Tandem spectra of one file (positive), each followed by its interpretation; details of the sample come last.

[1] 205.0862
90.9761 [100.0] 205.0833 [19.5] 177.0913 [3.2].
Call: Ion formula probably C12H13O3+. A better scan would help confirm this. Much of the strong signal is not assigned to this ion. RT 0.6 min.

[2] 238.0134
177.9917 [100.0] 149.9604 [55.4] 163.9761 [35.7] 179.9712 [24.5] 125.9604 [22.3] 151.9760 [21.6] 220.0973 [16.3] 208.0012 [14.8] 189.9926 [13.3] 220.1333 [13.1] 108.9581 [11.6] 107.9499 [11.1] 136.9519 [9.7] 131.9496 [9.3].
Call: Likely inorganic or metal-containing ion. RT 0.8 min.

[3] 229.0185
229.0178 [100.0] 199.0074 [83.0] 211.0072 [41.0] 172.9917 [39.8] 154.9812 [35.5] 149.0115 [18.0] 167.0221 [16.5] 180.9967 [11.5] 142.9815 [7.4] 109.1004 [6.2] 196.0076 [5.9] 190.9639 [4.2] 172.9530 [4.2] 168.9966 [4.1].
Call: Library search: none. Formula: undetermined. Mass differences fit H2O to 211.0072, CH2O to 199.0074. RT 0.8 min.

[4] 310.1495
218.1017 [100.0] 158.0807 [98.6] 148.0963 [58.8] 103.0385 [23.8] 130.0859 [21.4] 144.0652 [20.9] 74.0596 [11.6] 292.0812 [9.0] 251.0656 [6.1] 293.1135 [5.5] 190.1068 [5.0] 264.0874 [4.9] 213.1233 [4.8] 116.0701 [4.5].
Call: C12H24NO8+; most likely C12H23NO8 as [M+H]+. No structure assigned. RT 0.9 min.
Structure candidates for C12H23NO8 [M+H]+, most likely first: COC1OC(CC2(CO)NCC(O)C2O)C(O)C(O)C1O, p=7%; COC1OC(CN2CC(O)C(O)C2CO)C(O)C(O)C1O, p=5%; not listed, p=88%
Assigned peaks: 74.0596 = C3H8NO+; 103.0385 = C4H7O3+; 116.0701 = C5H10NO2+; 130.0859 = C6H12NO2+; 144.0652 = C6H10NO3+; 148.0963 = C6H14NO3+; 158.0807 = C7H12NO3+; 190.1068 = C8H16NO4+; 218.1017 = C9H16NO5+

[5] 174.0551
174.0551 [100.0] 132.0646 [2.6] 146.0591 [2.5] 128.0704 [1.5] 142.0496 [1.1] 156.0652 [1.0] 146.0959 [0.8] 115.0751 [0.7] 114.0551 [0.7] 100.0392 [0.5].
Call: Ion formula probably C10H8NO2+. RT 1.0 min.

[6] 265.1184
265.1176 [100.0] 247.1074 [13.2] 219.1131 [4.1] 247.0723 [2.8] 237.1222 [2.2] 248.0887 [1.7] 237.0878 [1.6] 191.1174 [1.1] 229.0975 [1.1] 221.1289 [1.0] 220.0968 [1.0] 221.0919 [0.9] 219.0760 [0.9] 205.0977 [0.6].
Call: Ion formula C13H17N2O4+; adduct and structure open. A better scan would help confirm this. RT 1.3 min.
Assigned peaks: 191.1174 = C11H15N2O+; 219.0760 = C11H11N2O3+; 220.0968 = C12H14NO3+; 221.0919 = C11H13N2O3+; 237.1222 = C12H17N2O3+; 247.1074 = C13H15N2O3+; 265.1176 = C13H17N2O4+ (precursor)

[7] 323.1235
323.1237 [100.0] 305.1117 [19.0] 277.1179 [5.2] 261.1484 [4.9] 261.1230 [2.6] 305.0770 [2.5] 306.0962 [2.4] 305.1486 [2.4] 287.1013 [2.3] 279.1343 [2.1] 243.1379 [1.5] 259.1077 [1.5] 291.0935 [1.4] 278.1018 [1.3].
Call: Ion formula C15H19N2O6+; adduct and structure open. A better scan would help confirm this. RT 1.5 min.
Assigned peaks: 261.1230 = C14H17N2O3+; 277.1179 = C14H17N2O4+; 278.1018 = C14H16NO5+; 287.1013 = C15H15N2O4+; 305.1117 = C15H17N2O5+; 306.0962 = C15H16NO6+; 323.1237 = C15H19N2O6+ (precursor)

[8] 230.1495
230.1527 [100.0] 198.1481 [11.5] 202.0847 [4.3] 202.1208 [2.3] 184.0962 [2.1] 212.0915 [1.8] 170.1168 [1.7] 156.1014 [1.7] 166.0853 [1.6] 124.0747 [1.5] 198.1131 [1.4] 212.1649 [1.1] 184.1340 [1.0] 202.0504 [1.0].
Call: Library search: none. Formula: undetermined. Fragments with one fitting formula: 170.1168 C9H16NO2+, 156.1014 C8H14NO2+. RT 2.4 min.

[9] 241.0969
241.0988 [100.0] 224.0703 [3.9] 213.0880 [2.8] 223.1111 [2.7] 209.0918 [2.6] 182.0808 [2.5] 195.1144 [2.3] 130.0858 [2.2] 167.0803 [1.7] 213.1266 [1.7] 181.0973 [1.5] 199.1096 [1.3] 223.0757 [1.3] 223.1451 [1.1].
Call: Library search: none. Formula: undetermined. Mass differences fit NH3 to 224.0703. RT 2.6 min.

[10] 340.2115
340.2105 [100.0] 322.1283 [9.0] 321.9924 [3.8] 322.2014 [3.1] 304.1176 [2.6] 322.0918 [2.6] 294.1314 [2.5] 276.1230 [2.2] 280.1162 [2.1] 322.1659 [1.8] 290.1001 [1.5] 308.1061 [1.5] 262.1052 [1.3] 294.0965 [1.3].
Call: Reads as calcium adduct ion (CaC12H34N3O5+). RT 2.9 min.

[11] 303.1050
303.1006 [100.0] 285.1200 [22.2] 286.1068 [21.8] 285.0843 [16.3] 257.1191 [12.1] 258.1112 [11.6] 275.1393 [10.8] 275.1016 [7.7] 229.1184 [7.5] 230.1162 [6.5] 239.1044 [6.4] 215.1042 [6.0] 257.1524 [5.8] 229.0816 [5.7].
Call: Reads as calcium adduct ion (CaC11H23N2O3S+). RT 3.1 min.

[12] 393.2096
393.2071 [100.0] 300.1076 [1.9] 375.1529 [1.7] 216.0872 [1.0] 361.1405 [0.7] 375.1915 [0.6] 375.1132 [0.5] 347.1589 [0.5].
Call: Ion formula probably C16H34NaO9+. This ion alone may not settle the call. RT 3.2 min.

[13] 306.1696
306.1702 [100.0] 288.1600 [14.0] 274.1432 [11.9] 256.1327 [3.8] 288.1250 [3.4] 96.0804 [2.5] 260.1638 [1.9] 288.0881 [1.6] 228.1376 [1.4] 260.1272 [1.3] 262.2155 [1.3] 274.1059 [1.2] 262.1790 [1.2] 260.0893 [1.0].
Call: C17H24NO4+; most likely C17H23NO4 as [M+H]+. No structure assigned. RT 3.2 min.
Structure candidates for C17H23NO4 [M+H]+, most likely first: COC1CC=C2CCN3CCCC4(O)COC(=O)C=C4C23C1, p=21%; COC1CC=C2CCN3CCCC4(CO)OC(=O)C=C4C23C1, p=6%; CCC1=CC2CC3(OC(=O)C=C13)C1CCC(C(OC)OC)N21, p=4%; COC(=O)CCC1CC2=CC(=O)OC23CC1N1CCCCC13 (in silico), p=3%; not listed, p=66%
Assigned peaks: 96.0804 = C6H10N+; 228.1376 = C15H18NO+; 256.1327 = C16H18NO2+; 260.1272 = C15H18NO3+; 260.1638 = C16H22NO2+; 262.1790 = C16H24NO2+; 274.1432 = C16H20NO3+; 306.1702 = C17H24NO4+ (precursor)

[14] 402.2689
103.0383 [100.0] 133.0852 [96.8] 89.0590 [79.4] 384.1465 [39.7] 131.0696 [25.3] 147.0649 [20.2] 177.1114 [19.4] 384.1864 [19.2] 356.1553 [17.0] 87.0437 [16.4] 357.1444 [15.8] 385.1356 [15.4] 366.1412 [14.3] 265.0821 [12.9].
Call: Tentatively COCCOCCOCCOCCOCCOCCOCCOCCO (C17H36O9, [M+NH4]+). RT 3.3 min.
Structure candidates for C17H36O9 [M+NH4]+, most likely first: COCCOCCOCCOCCOCCOCCOCCOCCO, p=53%; not listed, p=47%
Assigned peaks: 87.0437 = C4H7O2+; 89.0590 = C4H9O2+; 103.0383 = C4H7O3+; 131.0696 = C6H11O3+; 133.0852 = C6H13O3+; 147.0649 = C6H11O4+; 177.1114 = C8H17O4+

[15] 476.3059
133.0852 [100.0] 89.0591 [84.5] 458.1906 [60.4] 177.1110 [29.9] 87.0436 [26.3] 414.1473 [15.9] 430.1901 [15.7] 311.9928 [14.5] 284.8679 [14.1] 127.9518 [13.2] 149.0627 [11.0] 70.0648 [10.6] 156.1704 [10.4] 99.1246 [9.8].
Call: Likely decaethylene glycol, OCCOCCOCCOCCOCCOCCOCCOCCOCCOCCO (C20H42O11, [M+NH4]+). Likely class: Organooxygen compounds. RT 3.4 min.
Structure candidates for C20H42O11 [M+NH4]+, most likely first: decaethylene glycol, OCCOCCOCCOCCOCCOCCOCCOCCOCCOCCO, p=78%; not listed, p=22%
Assigned peaks: 87.0436 = C4H7O2+; 89.0591 = C4H9O2+ (piece *CCOCCO); 133.0852 = C6H13O3+ (piece *CCOCCOCCO); 177.1110 = C8H17O4+ (piece *CCOCCOCCOCCO)

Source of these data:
Source given for the study: environmental samples
Mass spectrometer: LTQ Orbitrap Elite
Run details: setting: surf zone; latitude and longitude as deposited: 32.58 N, 117.13 W; material: seawater or river water; method: LC-MS/MS positive mode, LTQ Orbitrap Elite; site: Imperial Beach; extract: PPL solid-phase extraction
Data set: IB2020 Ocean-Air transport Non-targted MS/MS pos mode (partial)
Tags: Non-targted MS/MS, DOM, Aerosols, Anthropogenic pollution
